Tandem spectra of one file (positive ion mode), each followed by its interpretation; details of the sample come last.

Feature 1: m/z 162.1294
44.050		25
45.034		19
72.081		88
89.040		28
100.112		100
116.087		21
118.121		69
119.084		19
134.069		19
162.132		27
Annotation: Precursor loses C2H6O to 116.087. Small ions: 100.112 C6H14N+, 72.081 C4H10N+, 44.050 C2H6N+. No formula scored well. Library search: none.

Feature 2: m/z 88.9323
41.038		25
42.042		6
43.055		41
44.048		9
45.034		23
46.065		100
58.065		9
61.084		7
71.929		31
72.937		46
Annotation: Reads as iron adduct ion (FeHO2+). Estimated probability 0.97.

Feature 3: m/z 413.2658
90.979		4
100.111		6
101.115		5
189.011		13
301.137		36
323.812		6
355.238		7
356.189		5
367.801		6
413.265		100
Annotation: Best ion formula, uncertain: C24H38NaO4+.

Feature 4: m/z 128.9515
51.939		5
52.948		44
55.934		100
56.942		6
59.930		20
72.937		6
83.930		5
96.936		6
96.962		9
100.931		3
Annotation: Likely inorganic or metal-containing ion. Estimated probability 0.80.

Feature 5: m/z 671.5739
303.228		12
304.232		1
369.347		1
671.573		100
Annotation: Tentatively the lipid CE 18:2 (C45H76O2, [M+Na]+). Estimated probability 0.67.
Peak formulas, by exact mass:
  671.573 = C45H76NaO2+ precursor
  303.228 = C18H32NaO2+

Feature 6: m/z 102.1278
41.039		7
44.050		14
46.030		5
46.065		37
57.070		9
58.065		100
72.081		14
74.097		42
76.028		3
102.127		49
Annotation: Likely Triethylamine, CCN(CC)CC (C6H15N, [M+H]+). Class: Organonitrogen compounds. Estimated probability 0.80.
Ranked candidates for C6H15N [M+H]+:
  Triethylamine, CCN(CC)CC 80%
  none of these 20%
Peak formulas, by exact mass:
  102.127 = C6H16N+ precursor
  74.097 = C4H12N+ (loss of C2H4)
  72.081 = C4H10N+ (loss of C2H6)
  58.065 = C3H8N+ (loss of C3H8)
  57.070 = C4H9+ (loss of C2H7N)
  46.065 = C2H8N+ (loss of C4H8)
  41.039 = C3H5+ (loss of C3H11N)

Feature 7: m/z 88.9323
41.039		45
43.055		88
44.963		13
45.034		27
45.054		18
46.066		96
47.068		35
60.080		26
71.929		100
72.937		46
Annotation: Reads as iron adduct ion (FeHO2+). Estimated probability 0.97.

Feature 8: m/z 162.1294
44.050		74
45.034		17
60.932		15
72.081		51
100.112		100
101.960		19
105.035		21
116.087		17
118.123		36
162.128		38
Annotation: Precursor loses C2H6O to 116.087. Small ions: 100.112 C6H14N+, 72.081 C4H10N+, 44.050 C2H6N+. No formula scored well. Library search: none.

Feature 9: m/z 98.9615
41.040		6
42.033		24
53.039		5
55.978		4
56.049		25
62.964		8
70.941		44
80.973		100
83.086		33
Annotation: Likely inorganic or metal-containing ion. Estimated probability 0.80.

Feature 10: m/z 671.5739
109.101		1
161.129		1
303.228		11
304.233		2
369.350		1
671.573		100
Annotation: Tentatively the lipid CE 18:2 (C45H76O2, [M+Na]+). Estimated probability 0.67.
Peak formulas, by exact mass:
  671.573 = C45H76NaO2+ precursor
  303.228 = C18H32NaO2+
  109.101 = C8H13+

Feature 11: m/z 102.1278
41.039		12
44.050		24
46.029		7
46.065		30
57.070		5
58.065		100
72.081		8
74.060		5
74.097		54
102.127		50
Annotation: Likely Triethylamine, CCN(CC)CC (C6H15N, [M+H]+). Estimated probability 0.80.
Ranked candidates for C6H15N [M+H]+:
  Triethylamine, CCN(CC)CC 80%
  none of these 20%
Peak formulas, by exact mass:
  102.127 = C6H16N+ precursor
  74.097 = C4H12N+ (loss of C2H4)
  72.081 = C4H10N+ (loss of C2H6)
  58.065 = C3H8N+ (loss of C3H8)
  57.070 = C4H9+ (loss of C2H7N)
  46.065 = C2H8N+ (loss of C4H8)
  44.050 = C2H6N+ (loss of C4H10)
  41.039 = C3H5+ (loss of C3H11N)

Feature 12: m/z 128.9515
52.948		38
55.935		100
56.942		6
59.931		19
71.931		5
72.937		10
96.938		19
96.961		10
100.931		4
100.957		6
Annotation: Likely inorganic or metal-containing ion. Estimated probability 0.80.

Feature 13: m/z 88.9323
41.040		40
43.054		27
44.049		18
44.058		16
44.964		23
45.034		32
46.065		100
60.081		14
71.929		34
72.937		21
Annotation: Reads as iron adduct ion (FeHO2+). Estimated probability 0.97.

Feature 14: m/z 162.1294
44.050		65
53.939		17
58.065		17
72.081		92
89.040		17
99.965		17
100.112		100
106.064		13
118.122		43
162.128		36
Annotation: Small ions: 100.112 C6H14N+, 58.065 C3H8N+, 44.050 C2H6N+. No formula scored well. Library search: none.

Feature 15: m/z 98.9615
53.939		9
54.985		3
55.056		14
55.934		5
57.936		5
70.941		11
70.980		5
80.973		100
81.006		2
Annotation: Likely inorganic or metal-containing ion. Estimated probability 0.80.

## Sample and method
Source: Homo sapiens
MS platform: 6545 Q-TOF LC/MS
Dataset: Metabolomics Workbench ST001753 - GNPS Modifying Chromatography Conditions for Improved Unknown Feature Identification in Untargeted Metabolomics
